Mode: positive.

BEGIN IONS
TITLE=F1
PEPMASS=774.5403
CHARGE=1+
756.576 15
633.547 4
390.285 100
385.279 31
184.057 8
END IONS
Ion formula probably C45H77NO7P+. Observed at 55.5 min.

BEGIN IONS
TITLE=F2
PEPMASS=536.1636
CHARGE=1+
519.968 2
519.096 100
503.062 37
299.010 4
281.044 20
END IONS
Likely siloxane background ion. A better scan would help confirm this. Observed at 55.5 min.

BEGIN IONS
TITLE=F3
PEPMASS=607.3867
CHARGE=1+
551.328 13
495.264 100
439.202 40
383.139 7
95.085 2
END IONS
Likely formula C38H55O4P ([M+H]+, ion C38H56O4P+). Class: Organic phosphoric acids and derivatives. Observed at 55.6 min.
Chance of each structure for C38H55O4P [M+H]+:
CC(C)(C)c1ccc(OP(=O)(Oc2ccc(C(C)(C)C)cc2C(C)(C)C)Oc2ccc(C(C)(C)C)cc2C(C)(C)C)cc1 (in silico) 0.16
(2-tert-butylphenyl) bis(2,4-ditert-butylphenyl) phosphate, CC(C)(C)c1ccc(OP(=O)(Oc2ccccc2C(C)(C)C)Oc2ccc(C(C)(C)C)cc2C(C)(C)C)c(C(C)(C)C)c1 0.04
other 0.80
Fragment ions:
383.139 C22H24O4P+
439.202 C26H32O4P+ (loss of C12H24)
495.264 C30H40O4P+ (loss of C8H16)
551.328 C34H48O4P+ (loss of C4H8)

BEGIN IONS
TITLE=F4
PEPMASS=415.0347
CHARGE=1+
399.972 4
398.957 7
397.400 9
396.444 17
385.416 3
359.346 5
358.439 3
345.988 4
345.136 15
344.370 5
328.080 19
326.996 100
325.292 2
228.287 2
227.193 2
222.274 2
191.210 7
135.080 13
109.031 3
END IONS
Likely inorganic or metal-containing ion. A better scan would help confirm this. Observed at 55.7 min.

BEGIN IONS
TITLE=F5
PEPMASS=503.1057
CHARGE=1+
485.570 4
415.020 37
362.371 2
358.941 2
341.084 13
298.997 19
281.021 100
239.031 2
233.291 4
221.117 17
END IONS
Likely siloxane background ion. A better scan would help confirm this. Observed at 55.7 min.

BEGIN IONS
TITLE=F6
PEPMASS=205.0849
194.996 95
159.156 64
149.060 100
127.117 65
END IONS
Ion formula probably C12H13O3+. A better scan would help confirm this. Observed at 55.9 min.

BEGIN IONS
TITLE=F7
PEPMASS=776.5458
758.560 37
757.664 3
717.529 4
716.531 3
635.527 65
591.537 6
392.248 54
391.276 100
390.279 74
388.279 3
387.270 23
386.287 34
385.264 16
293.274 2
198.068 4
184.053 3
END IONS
Probably PE O-40:8, C45H76NO7P, as [M+H]+. What was isolated is the M+2 isotope of that ion. Observed at 55.9 min.

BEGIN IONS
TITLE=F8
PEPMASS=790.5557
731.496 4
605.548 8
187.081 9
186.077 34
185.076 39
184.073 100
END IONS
Likely formula C42H80NO10P ([M+H]+, ion C42H81NO10P+). Class: Glycerophospholipids. A better scan would help confirm this. Observed at 56.1 min.
Fragment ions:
184.073 C5H15NO4P+
605.548 C39H73O4+ (loss of C3H8NO6P)

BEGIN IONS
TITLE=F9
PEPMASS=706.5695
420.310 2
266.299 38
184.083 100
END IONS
Ion formula probably C39H81NO7P+. A better scan would help confirm this. Observed at 56.1 min.

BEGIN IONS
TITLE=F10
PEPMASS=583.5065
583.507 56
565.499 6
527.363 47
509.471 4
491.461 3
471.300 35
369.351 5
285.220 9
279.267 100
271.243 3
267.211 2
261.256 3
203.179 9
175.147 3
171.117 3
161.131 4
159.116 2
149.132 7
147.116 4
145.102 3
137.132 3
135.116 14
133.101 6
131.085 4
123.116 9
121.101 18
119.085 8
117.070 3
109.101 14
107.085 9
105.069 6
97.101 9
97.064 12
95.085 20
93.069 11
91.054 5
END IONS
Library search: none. No confident formula. By mass alone: 149.132 C11H17+, 135.116 C10H15+, 133.101 C10H13+, 123.116 C9H15+, 121.101 C9H13+, 119.085 C9H11+, 109.101 C8H13+, 107.085 C8H11+, 105.069 C8H9+, 97.101 C7H13+, 95.085 C7H11+, 93.069 C7H9+. Observed at 56.2 min.

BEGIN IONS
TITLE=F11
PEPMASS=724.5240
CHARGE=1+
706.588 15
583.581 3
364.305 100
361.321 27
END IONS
The ion is C41H75NO7P+. A better scan would help confirm this. Observed at 56.4 min.

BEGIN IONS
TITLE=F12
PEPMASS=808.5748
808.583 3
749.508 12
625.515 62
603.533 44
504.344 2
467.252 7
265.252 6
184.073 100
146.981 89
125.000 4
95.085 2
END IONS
Ion formula probably C44H84NNaO8P+. A better scan would help confirm this. Observed at 56.5 min.
Fragment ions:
146.981 C2H5NaO4P+
265.252 C18H33O+
467.252 C23H41NaO6P+
749.508 C41H75NaO8P+ (loss of C3H9N)
808.583 precursor

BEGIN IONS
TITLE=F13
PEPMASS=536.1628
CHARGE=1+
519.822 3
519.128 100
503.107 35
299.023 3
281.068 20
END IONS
Likely siloxane background ion. A better scan would help confirm this. Observed at 56.6 min.

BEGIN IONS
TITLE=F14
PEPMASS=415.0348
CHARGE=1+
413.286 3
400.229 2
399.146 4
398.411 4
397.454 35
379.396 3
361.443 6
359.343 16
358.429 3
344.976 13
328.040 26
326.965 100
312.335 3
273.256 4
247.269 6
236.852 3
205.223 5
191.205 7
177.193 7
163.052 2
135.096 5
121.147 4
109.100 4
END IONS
Likely inorganic or metal-containing ion. A better scan would help confirm this. Observed at 56.7 min.

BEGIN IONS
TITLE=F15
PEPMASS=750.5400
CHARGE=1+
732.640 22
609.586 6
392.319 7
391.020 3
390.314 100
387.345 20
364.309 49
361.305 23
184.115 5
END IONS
Ion formula probably C43H77NO7P+. A better scan would help confirm this. Observed at 56.8 min.
Fragment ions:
387.345 C23H47O4+
390.314 C28H40N+

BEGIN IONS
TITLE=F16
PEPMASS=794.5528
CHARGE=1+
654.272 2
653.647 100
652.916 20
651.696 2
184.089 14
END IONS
Ion formula probably C45H79NO8P+. What was isolated is the M+2 isotope of that ion. Observed at 56.9 min.

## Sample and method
Organism or sample type: Homo sapiens
Mass spectrometer: LTQ Orbitrap Velos
Run details: time: 12 h; method: lipidomics, positive mode, HSS T3 column, LTQ Orbitrap Velos; extract: MPLEx chloroform phase (lipids); treatment: icMERS-CoV infection; material: primary human microvascular endothelial cells
Project: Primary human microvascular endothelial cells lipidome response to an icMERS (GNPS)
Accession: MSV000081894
